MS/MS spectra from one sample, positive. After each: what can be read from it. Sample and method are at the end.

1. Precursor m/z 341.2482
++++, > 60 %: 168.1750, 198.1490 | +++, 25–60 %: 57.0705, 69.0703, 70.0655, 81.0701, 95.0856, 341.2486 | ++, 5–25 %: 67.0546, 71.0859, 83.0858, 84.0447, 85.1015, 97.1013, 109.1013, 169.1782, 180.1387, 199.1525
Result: Fragments with one fitting formula: 168.1750 C11H22N+, 109.1013 C8H13+, 97.1013 C7H13+, 95.0856 C7H11+, 85.1015 C6H13+, 84.0447 C4H6NO+, 83.0858 C6H11+, 81.0701 C6H9+, 71.0859 C5H11+, 70.0655 C4H8N+, 69.0703 C5H9+, 67.0546 C5H7+, 57.0705 C4H9+. Retention 2.8 min.

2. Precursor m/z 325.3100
++++, > 60 %: 95.0856 [C7H11+], 284.2949, 325.3114 [precursor] | +++, 25–60 %: 57.0704 [C4H9+], 60.0449, 69.0703 [C5H9+], 71.0859 [C5H11+], 75.0264, 81.0701 [C6H9+], 83.0858 [C6H11+], 93.0368, 97.1013 [C7H13+], 109.1013 [C8H13+] | ++, 5–25 %: 55.0547 [C4H7+], 67.0547 [C5H7+], 85.1013 [C6H13+], 111.1169 [C8H15+], 123.1169 [C9H15+]
Result: Ion formula C21H41O2+; adduct and structure open. Retention 2.8 min.

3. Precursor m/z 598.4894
++++, > 60 %: 89.0599 | +++, 25–60 %: 71.0859 [C5H11+], 133.0860 | ++, 5–25 %: 57.0341 [C3H5O+], 57.0704 [C4H9+], 59.0496 [C3H7O+], 67.0548 [C5H7+], 81.0704 [C6H9+], 83.0857 [C6H11+], 85.1016 [C6H13+], 117.0912 [C6H13O2+], 177.1123 | +, ≤ 5 %: 69.0702, 108.0863, 109.1010 [C8H13+], 125.0854, 243.0751
Result: Tentatively CCCCCCCCCCCCCCCOCCOCCOCCOCCOCCOCCOCCOCCO or a related isomer (C31H64O9, [M+NH4]+). Likely class: Organooxygen compounds. Retention 2.9 min.
Structure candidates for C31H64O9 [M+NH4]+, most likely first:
0.62 CCCCCCCCCCCCCCCOCCOCCOCCOCCOCCOCCOCCOCCO
0.38 other

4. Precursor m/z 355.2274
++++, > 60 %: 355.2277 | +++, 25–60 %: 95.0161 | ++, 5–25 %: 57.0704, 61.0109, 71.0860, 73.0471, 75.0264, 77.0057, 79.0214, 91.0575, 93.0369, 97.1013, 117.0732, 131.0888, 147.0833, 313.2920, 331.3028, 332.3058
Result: Fragments with one fitting formula: 97.1013 C7H13+, 71.0860 C5H11+, 57.0704 C4H9+. Retention 2.9 min.

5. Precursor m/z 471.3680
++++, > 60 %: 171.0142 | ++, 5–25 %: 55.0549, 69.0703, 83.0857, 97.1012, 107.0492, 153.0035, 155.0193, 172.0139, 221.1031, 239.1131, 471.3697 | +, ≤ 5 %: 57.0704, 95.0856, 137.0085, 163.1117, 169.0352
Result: Best ion formula, uncertain: C25H52NaO6+. This ion alone may not settle the call. Some main peaks are unassigned, so the spectrum may be mixed. Retention 2.9 min.

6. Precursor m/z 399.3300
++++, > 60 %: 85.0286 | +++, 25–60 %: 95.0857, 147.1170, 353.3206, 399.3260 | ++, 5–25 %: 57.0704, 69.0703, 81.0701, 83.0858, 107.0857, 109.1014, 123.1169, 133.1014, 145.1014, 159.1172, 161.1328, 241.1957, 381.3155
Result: Fragments with one fitting formula: 161.1328 C12H17+, 159.1172 C12H15+, 147.1170 C11H15+, 145.1014 C11H13+, 133.1014 C10H13+, 123.1169 C9H15+, 109.1014 C8H13+, 107.0857 C8H11+, 95.0857 C7H11+, 85.0286 C4H5O2+, 83.0858 C6H11+, 81.0701 C6H9+, 69.0703 C5H9+, 57.0704 C4H9+. Retention 2.9 min.

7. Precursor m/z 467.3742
++++, > 60 %: 67.0547 [C5H7+], 109.1014 [C8H13+] | +++, 25–60 %: 57.0705 [C4H9+], 71.0860 [C5H11+], 95.0857 [C7H11+], 467.3745 [precursor] | ++, 5–25 %: 55.0548 [C4H7+], 69.0703 [C5H9+], 81.0702 [C6H9+], 83.0858 [C6H11+], 85.1014 [C6H13+], 97.1014 [C7H13+], 110.1047, 119.0857 [C9H11+], 123.1171 [C9H15+], 155.1072 [C9H15O2+], 173.1177 [C9H17O3+], 239.2369 [C16H31O+]
Result: Best ion formula, uncertain: C28H51O5+. Retention 2.9 min.

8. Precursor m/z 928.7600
++++, > 60 %: 293.2111 [C18H29O3+] | ++, 5–25 %: 67.0547 [C5H7+], 69.0703 [C5H9+], 71.0859 [C5H11+], 81.0701 [C6H9+], 83.0857 [C6H11+], 93.0701 [C7H9+], 95.0857 [C7H11+], 97.1013 [C7H13+], 99.0805 [C6H11O+], 109.1014 [C8H13+], 121.1012 [C9H13+], 135.1167 [C10H15+], 275.2007 [C18H27O2+], 294.2148, 601.5198 [C39H69O4+], 629.4810 [C39H65O6+], 631.4965 [C39H67O6+]
Result: Best ion formula, uncertain: C57H102NO8+. Retention 2.9 min.

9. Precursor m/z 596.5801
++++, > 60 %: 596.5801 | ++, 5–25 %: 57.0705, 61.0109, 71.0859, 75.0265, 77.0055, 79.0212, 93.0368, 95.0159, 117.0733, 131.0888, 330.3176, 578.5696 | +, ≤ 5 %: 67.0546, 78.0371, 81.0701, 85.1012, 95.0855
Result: Neutral losses: H2O to 578.5696. Fragments with one fitting formula: 95.0855 C7H11+, 85.1012 C6H13+, 81.0701 C6H9+, 71.0859 C5H11+, 67.0546 C5H7+, 57.0705 C4H9+. Retention 2.9 min.

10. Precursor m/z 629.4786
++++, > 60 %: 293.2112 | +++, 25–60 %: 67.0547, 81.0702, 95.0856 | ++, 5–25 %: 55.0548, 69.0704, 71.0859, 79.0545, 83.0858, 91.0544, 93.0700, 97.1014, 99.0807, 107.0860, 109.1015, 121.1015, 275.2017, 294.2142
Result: Formula candidates: C39H65O6+ 0.82. If right, neutral C39H64O6, [M+H]+. If C39H65O6+: peaks explained: 293.2112 C18H29O3+, 275.2017 C18H27O2+, 121.1015 C9H13+, 109.1015 C8H13+, 107.0860 C8H11+, 99.0807 C6H11O+, 97.1014 C7H13+, 95.0856 C7H11+, 93.0700 C7H9+, 91.0544 C7H7+, 83.0858 C6H11+, 81.0702 C6H9+, 79.0545 C6H7+, 71.0859 C5H11+, 69.0704 C5H9+, 67.0547 C5H7+, 55.0548 C4H7+. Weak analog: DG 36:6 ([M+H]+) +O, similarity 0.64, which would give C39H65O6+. Retention 2.9 min.

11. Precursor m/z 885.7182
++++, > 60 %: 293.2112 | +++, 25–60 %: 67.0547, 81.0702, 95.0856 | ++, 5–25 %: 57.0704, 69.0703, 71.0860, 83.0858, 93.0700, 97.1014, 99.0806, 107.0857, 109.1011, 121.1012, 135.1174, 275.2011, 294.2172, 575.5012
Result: Fragments with one fitting formula: 135.1174 C10H15+, 121.1012 C9H13+, 109.1011 C8H13+, 107.0857 C8H11+, 99.0806 C6H11O+, 97.1014 C7H13+, 95.0856 C7H11+, 93.0700 C7H9+, 83.0858 C6H11+, 81.0702 C6H9+, 71.0860 C5H11+, 69.0703 C5H9+, 67.0547 C5H7+, 57.0704 C4H9+. Retention 2.9 min.

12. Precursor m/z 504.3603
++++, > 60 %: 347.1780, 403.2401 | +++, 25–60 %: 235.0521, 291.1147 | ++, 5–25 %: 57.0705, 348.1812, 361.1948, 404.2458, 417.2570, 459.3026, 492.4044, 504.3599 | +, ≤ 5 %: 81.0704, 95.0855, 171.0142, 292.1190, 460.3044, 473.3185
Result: Neutral losses: C2H7N to 459.3026. Fragments with one fitting formula: 57.0705 C4H9+. Formula candidates: C30H51NO3P+ 0.14. Retention 2.9 min.

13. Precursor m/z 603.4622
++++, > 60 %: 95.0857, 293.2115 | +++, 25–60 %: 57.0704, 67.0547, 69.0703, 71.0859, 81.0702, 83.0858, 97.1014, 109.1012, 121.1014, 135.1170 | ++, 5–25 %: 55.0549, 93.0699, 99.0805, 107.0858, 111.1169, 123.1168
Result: Formula candidates: C37H63O6+ 0.88. If right, neutral C37H62O6, [M+H]+. If C37H63O6+: fragment formulas: 293.2115 C18H29O3+, 135.1170 C10H15+, 123.1168 C9H15+, 121.1014 C9H13+, 111.1169 C8H15+, 109.1012 C8H13+, 107.0858 C8H11+, 99.0805 C6H11O+, 97.1014 C7H13+, 95.0857 C7H11+, 93.0699 C7H9+, 83.0858 C6H11+, 81.0702 C6H9+, 71.0859 C5H11+, 69.0703 C5H9+, 67.0547 C5H7+, 57.0704 C4H9+, 55.0549 C4H7+. Retention 3.0 min.

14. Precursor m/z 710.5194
++++, > 60 %: 109.1013 [C8H13+], 437.2531 [C24H37O7+] | +++, 25–60 %: 67.0547 [C5H7+], 81.0704 [C6H9+], 95.0855 [C7H11+], 163.1115 [C11H15O+], 467.3736 [C28H51O5+], 521.3842 [C31H53O6+] | ++, 5–25 %: 57.0705 [C4H9+], 79.0545 [C6H7+], 83.0861 [C6H11+], 107.0859 [C8H11+], 135.1171 [C10H15+], 145.1017 [C11H13+], 155.1072 [C9H15O2+], 173.1181 [C9H17O3+], 227.1292, 468.3764
Result: Best ion formula, uncertain: C40H72NO9+. Retention 3.0 min.

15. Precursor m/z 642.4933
++++, > 60 %: 95.0857 [C7H11+], 109.1014 [C8H13+], 369.2273 [C20H33O6+] | +++, 25–60 %: 67.0546 [C5H7+], 453.3575 [C27H49O5+], 467.3740 [C28H51O5+] | ++, 5–25 %: 57.0704 [C4H9+], 69.0704 [C5H9+], 71.0858 [C5H11+], 81.0701 [C6H9+], 83.0857 [C6H11+], 123.0806 [C8H11O+], 141.0913 [C8H13O2+], 155.1068 [C9H15O2+], 159.1018 [C8H15O3+], 173.1175 [C9H17O3+], 370.2317, 454.3593
Result: Ion C36H68NO8+, likely [M+NH4]+ of C36H64O8; structure open. Likely class: Glycerolipids. Retention 3.0 min.

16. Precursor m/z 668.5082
++++, > 60 %: 95.0856 [C7H11+], 109.1013 [C8H13+], 369.2274 [C20H33O6+] | +++, 25–60 %: 67.0547 [C5H7+], 479.3746 [C29H51O5+], 493.3898 [C30H53O5+] | ++, 5–25 %: 59.0496 [C3H7O+], 69.0703 [C5H9+], 81.0700 [C6H9+], 141.0911 [C8H13O2+], 155.1063 [C9H15O2+], 159.1015 [C8H15O3+], 173.1171 [C9H17O3+], 370.2307 | +, ≤ 5 %: 83.0857 [C6H11+], 93.0702 [C7H9+], 97.1012 [C7H13+], 135.1169 [C10H15+]
Result: Best ion formula, uncertain: C38H70NO8+. Retention 3.0 min.

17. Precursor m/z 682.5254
++++, > 60 %: 109.1013 [C8H13+] | +++, 25–60 %: 67.0546 [C5H7+], 173.1174 [C9H17O3+], 383.2436 [C21H35O6+], 493.3886 [C30H53O5+] | ++, 5–25 %: 55.0547 [C4H7+], 59.0497 [C3H7O+], 69.0703 [C5H9+], 81.0702 [C6H9+], 83.0858 [C6H11+], 95.0857 [C7H11+], 97.1014 [C7H13+], 100.1122, 119.0858 [C9H11+], 121.1014 [C9H13+], 155.1066 [C9H15O2+], 384.2469, 494.3916
Result: Best ion formula, uncertain: C39H72NO8+. Retention 3.1 min.

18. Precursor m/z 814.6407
++++, > 60 %: 67.0546 [C5H7+], 109.1013 [C8H13+], 467.3727 [C28H51O5+] | +++, 25–60 %: 71.0859 [C5H11+], 81.0701 [C6H9+], 93.0700 [C7H9+], 95.0855 [C7H11+], 277.2163 [C18H29O2+], 383.2427 [C21H35O6+], 423.2752 [C24H39O6+] | ++, 5–25 %: 57.0704 [C4H9+], 83.0855 [C6H11+], 85.1013 [C6H13+], 97.1012 [C7H13+], 107.0856 [C8H11+], 173.1173 [C9H17O3+], 179.1437 [C12H19O+], 505.3535
Result: Ion C46H88NO10+, likely [M+NH4]+ of C46H84O10; structure open. Retention 3.1 min.

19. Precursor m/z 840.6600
++++, > 60 %: 67.0547 [C5H7+], 109.1014 [C8H13+], 493.3870 | +++, 25–60 %: 59.0497 [C3H7O+], 69.0703 [C5H9+], 71.0858 [C5H11+], 81.0701 [C6H9+], 83.0857 [C6H11+], 93.0702 [C7H9+], 95.0855 [C7H11+], 277.2168 [C18H29O2+], 383.2442 [C21H35O6+], 423.2748 [C24H39O6+] | ++, 5–25 %: 97.1013 [C7H13+], 119.0855 [C9H11+], 151.1123 [C10H15O+], 173.1172 [C9H17O3+], 494.3931
Result: Ion C48H90NO10+, likely [M+NH4]+ of C48H86O10; structure open. Retention 3.1 min.

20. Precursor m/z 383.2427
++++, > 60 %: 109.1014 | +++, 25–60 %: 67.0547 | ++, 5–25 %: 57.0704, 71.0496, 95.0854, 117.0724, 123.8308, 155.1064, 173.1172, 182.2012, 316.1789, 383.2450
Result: Formula candidates: C21H35O6+ 0.87. If C21H35O6+: main product ions: 173.1172 C9H17O3+, 155.1064 C9H15O2+, 109.1014 C8H13+, 95.0854 C7H11+, 71.0496 C4H7O+, 67.0547 C5H7+, 57.0704 C4H9+. Retention 3.1 min.

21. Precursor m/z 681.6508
++++, > 60 %: 100.1122 [C6H14N+], 381.3842 [C24H49N2O+] | +++, 25–60 %: 109.1013 [C8H13+], 645.6292 [C42H81N2O2+ (2 H2O lost)] | ++, 5–25 %: 67.0547 [C5H7+], 81.0700 [C6H9+], 83.0858 [C6H11+], 89.0600, 95.0857 [C7H11+], 117.1391 [C6H17N2+], 364.3604, 382.3878, 383.2442, 493.3919, 646.6295 | +, ≤ 5 %: 55.0547 [C4H7+], 69.0705 [C5H9+], 135.1168 [C10H15+]
Result: Tentatively CCCCCCC(O)CCCCCCCCCCC(=O)NCCCCCCNC(=O)CCCCCCCCCCC(O)CCCCCC or a related isomer (C42H84N2O4, [M+H]+). Likely class: Fatty Acyls. Retention 3.1 min.
Structure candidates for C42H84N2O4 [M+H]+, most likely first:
0.54 CCCCCCC(O)CCCCCCCCCCC(=O)NCCCCCCNC(=O)CCCCCCCCCCC(O)CCCCCC
0.46 other

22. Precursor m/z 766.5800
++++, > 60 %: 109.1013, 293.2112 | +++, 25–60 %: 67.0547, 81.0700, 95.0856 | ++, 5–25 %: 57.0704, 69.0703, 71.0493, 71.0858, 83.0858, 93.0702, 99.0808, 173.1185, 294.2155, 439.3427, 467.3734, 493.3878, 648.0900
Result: Fragments with one fitting formula: 109.1013 C8H13+, 99.0808 C6H11O+, 95.0856 C7H11+, 93.0702 C7H9+, 83.0858 C6H11+, 81.0700 C6H9+, 71.0858 C5H11+, 71.0493 C4H7O+, 69.0703 C5H9+, 67.0547 C5H7+, 57.0704 C4H9+. Retention 3.2 min.

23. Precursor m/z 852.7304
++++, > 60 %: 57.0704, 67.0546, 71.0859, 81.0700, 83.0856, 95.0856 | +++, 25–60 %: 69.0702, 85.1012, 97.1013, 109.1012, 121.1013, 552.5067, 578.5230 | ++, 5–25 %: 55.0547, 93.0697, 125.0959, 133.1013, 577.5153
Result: Fragments with one fitting formula: 133.1013 C10H13+, 121.1013 C9H13+, 109.1012 C8H13+, 97.1013 C7H13+, 95.0856 C7H11+, 93.0697 C7H9+, 85.1012 C6H13+, 83.0856 C6H11+, 81.0700 C6H9+, 71.0859 C5H11+, 69.0702 C5H9+, 67.0546 C5H7+, 57.0704 C4H9+, 55.0547 C4H7+. Retention 3.2 min.

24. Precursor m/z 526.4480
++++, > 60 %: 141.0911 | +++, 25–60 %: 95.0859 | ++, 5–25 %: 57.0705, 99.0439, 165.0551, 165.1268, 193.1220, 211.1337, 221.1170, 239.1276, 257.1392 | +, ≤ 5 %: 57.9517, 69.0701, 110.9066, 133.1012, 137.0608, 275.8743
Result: Formula candidates: C31H60NO5+ 0.80. If C31H60NO5+: peaks explained: 257.1392 C13H21O5+, 239.1276 C13H19O4+, 221.1170 C13H17O3+, 211.1337 C12H19O3+, 193.1220 C12H17O2+, 165.1268 C11H17O+, 165.0551 C9H9O3+, 141.0911 C8H13O2+, 133.1012 C10H13+, 99.0439 C5H7O2+, 95.0859 C7H11+, 69.0701 C5H9+, 57.0705 C4H9+. Retention 3.2 min.

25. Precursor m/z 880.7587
++++, > 60 %: 71.0859 [C5H11+], 81.0701 [C6H9+], 95.0856 [C7H11+] | +++, 25–60 %: 57.0704 [C4H9+], 67.0546 [C5H7+], 69.0703 [C5H9+], 83.0856 [C6H11+], 85.1014 [C6H13+], 99.0805 [C6H11O+], 109.1012 [C8H13+], 151.1120 [C10H15O+], 179.1431 [C12H19O+], 227.1285 [C12H19O4+], 277.2153, 551.5010, 589.4843 | ++, 5–25 %: 93.0700 [C7H9+], 97.1013 [C7H13+]
Result: Best ion formula, uncertain: C53H102NO8+. Retention 3.3 min.

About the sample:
Instrument: Q Exactive
Sample: run type: blank
Dataset: ABX 3D Mouse Plates 22-28
